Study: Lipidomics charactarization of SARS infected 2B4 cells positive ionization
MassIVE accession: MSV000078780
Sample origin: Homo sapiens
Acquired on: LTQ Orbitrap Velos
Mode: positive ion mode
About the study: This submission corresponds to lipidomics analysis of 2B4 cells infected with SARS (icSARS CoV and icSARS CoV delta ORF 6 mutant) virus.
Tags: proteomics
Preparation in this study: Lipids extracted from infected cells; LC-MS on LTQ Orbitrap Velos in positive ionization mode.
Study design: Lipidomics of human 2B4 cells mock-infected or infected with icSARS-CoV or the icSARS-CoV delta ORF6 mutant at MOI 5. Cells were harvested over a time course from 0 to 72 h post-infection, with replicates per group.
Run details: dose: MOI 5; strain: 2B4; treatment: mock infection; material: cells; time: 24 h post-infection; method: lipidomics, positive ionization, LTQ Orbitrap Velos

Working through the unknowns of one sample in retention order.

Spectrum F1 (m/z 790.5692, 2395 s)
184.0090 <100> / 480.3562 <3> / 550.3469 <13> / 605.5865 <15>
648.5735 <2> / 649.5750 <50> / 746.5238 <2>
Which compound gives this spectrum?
Ion formula probably C46H81NO7P+. This scan alone may not settle the call.

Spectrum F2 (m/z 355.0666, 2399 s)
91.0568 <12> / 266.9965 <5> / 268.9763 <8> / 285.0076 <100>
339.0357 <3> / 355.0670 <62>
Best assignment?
Likely siloxane background ion. (p = 0.95)

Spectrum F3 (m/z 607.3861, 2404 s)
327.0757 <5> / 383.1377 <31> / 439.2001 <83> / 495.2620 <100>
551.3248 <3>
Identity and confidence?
C38H56O4P+; most likely C38H55O4P as [M+H]+. No structure assigned. Likely class: Organic phosphoric acids and derivatives. (p = 0.87).
Chance of each structure for C38H55O4P [M+H]+: CC(C)(C)c1ccc(OP(=O)(Oc2ccc(C(C)(C)C)cc2C(C)(C)C)Oc2ccc(C(C)(C)C)cc2C(C)(C)C)cc1 (in silico) 16%; (2-tert-butylphenyl) bis(2,4-ditert-butylphenyl) phosphate, CC(C)(C)c1ccc(OP(=O)(Oc2ccccc2C(C)(C)C)Oc2ccc(C(C)(C)C)cc2C(C)(C)C)c(C(C)(C)C)c1 4%; not listed 80%
Assigned peaks: 327.0757 = C18H16O4P+; 383.1377 = C22H24O4P+; 439.2001 = C26H32O4P+; 495.2620 = C30H40O4P+

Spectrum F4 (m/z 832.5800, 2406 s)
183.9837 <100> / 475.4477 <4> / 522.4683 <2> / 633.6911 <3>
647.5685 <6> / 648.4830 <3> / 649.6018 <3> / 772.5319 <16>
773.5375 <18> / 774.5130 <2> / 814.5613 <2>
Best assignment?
Ion formula probably C46H84NNaO8P+. This ion alone may not settle the call.

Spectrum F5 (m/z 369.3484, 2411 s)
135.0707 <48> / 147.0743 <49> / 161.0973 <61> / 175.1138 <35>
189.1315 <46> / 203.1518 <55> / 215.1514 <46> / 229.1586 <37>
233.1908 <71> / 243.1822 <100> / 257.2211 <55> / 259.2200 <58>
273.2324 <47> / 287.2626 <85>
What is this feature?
Composition C27H45+; not identified further. This scan alone may not settle the call. Some main peaks are unassigned, so the spectrum may be mixed.

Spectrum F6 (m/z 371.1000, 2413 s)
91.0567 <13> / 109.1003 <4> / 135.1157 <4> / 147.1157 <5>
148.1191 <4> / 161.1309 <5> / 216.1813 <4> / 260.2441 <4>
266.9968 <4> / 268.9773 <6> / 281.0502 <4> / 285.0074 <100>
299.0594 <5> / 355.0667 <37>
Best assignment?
Likely siloxane background ion. (p = 0.95)

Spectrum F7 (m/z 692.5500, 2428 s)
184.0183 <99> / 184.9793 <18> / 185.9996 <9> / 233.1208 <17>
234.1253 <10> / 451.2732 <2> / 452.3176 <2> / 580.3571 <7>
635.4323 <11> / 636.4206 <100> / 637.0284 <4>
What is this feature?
Ion formula probably C38H79NO7P+. This scan alone may not settle the call. Some main peaks are unassigned, so the spectrum may be mixed.

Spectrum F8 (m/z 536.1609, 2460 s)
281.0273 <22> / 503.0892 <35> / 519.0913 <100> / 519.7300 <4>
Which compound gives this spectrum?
Likely siloxane background ion. This scan alone may not settle the call. (p = 0.93)

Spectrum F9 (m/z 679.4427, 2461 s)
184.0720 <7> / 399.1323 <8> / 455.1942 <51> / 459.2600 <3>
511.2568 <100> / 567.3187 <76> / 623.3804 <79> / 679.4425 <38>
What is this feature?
C42H64O5P+; most likely C42H63O5P as [M+H]+. No structure assigned. (p = 0.81).
Assigned peaks: 399.1323 = C22H24O5P+; 455.1942 = C26H32O5P+; 511.2568 = C30H40O5P+; 567.3187 = C34H48O5P+; 623.3804 = C38H56O5P+ (C4H8 lost); 679.4425 = precursor

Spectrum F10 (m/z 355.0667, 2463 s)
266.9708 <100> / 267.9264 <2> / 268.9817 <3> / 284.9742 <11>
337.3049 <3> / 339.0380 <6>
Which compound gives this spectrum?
Likely siloxane background ion. This scan alone may not settle the call. (p = 0.93)

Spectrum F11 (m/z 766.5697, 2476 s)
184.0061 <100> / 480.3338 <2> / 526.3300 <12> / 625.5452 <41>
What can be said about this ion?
A weak lead: PC 36:3, C44H82NO8P, [M+H-H2O]+. This scan alone may not settle the call. (p = 0.68)

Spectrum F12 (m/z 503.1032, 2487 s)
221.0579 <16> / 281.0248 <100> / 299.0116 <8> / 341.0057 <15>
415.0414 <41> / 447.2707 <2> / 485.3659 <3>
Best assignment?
Likely siloxane background ion. This scan alone may not settle the call. (p = 0.93)

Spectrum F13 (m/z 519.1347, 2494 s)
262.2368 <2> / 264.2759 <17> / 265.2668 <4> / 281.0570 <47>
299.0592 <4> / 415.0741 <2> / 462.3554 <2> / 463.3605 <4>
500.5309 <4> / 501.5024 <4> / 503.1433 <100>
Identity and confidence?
Likely siloxane background ion. This scan alone may not settle the call. (p = 0.93)

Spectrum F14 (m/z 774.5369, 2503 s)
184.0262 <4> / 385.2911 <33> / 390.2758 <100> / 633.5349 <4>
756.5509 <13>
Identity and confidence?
Composition C45H77NO7P+; not identified further. This scan alone may not settle the call. (p = 0.94).
Assigned peaks: 390.2758 = C27H36NO+

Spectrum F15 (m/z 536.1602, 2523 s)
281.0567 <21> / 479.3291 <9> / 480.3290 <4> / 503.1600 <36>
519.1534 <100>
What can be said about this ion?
Likely siloxane background ion. This scan alone may not settle the call. (p = 0.93)

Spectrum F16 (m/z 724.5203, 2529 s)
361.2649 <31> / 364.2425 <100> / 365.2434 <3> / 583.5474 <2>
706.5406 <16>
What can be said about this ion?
Ion formula probably C41H75NO7P+. This scan alone may not settle the call.

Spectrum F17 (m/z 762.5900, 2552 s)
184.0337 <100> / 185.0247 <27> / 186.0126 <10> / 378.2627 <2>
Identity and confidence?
Ion formula probably C42H85NO8P+. This scan alone may not settle the call.

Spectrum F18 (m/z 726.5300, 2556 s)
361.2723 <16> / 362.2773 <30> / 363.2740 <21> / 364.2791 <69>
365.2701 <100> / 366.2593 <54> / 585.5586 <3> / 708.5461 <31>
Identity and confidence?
Ion formula probably C41H75NO7P+. The selected precursor is its M+2 isotope peak. (p = 0.71)

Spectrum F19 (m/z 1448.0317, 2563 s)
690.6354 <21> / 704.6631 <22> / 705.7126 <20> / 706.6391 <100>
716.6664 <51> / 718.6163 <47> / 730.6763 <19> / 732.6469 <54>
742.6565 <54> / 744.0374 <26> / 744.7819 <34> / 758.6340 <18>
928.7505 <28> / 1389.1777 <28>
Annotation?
Ion formula probably C82H149N2O14P2+. This ion alone may not settle the call. Some main peaks are unassigned, so the spectrum may be mixed.

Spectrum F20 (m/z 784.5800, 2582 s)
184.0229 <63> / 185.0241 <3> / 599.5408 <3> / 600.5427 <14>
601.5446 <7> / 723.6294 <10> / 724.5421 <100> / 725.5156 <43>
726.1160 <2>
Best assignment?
Ion formula probably C44H83NO8P+.

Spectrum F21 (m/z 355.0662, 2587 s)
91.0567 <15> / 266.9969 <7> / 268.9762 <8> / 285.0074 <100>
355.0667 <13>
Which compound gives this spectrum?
Likely siloxane background ion. (p = 0.95)

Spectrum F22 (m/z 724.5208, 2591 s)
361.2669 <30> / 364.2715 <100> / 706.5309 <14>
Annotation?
Ion formula probably C41H75NO7P+. This scan alone may not settle the call. (p = 0.82)

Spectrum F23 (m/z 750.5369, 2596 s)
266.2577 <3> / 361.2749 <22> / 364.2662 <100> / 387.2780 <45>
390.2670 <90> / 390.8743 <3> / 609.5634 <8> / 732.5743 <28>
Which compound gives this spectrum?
Composition C43H77NO7P+; not identified further.

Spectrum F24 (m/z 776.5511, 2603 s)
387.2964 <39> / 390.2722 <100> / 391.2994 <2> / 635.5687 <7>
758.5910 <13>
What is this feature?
Ion formula probably C45H79NO7P+. This scan alone may not settle the call. (p = 0.82).
Assigned peaks: 390.2722 = C20H41NO4P+; 635.5687 = C44H75O2+

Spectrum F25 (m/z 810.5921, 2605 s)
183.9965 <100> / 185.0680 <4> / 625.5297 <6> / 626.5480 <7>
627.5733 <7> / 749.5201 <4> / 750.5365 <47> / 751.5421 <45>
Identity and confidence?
Ion formula probably C46H85NO8P+. This scan alone may not settle the call.

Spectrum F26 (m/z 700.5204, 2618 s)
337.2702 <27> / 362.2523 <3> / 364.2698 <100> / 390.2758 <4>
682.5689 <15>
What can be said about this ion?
Composition C39H75NO7P+; not identified further. Likely class: Glycerophospholipids. This scan alone may not settle the call. (p = 0.97).
Assigned peaks: 337.2702 = C21H37O3+

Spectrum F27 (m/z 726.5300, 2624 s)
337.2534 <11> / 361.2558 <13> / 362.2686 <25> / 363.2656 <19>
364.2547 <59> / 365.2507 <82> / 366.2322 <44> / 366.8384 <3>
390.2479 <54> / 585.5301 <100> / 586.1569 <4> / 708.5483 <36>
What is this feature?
Ion formula probably C41H75NO7P+. The selected precursor is its M+2 isotope peak.

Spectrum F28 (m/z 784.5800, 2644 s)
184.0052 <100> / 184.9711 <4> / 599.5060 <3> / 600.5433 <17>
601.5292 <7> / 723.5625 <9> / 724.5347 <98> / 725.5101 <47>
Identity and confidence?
C44H83NO8P+; most likely C44H82NO8P as [M+H]+. No structure assigned. Likely class: Glycerophospholipids. This scan alone may not settle the call. (p = 0.72).
Assigned peaks: 723.5625 = C43H80O6P+ (CH3NO2 lost); 724.5347 = C42H77O7P+•

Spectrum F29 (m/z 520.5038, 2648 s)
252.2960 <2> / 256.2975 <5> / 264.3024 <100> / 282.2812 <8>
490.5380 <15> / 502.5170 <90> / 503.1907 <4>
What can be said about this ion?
Composition C34H66NO2+; not identified further. This scan alone may not settle the call. Some main peaks are unassigned, so the spectrum may be mixed.
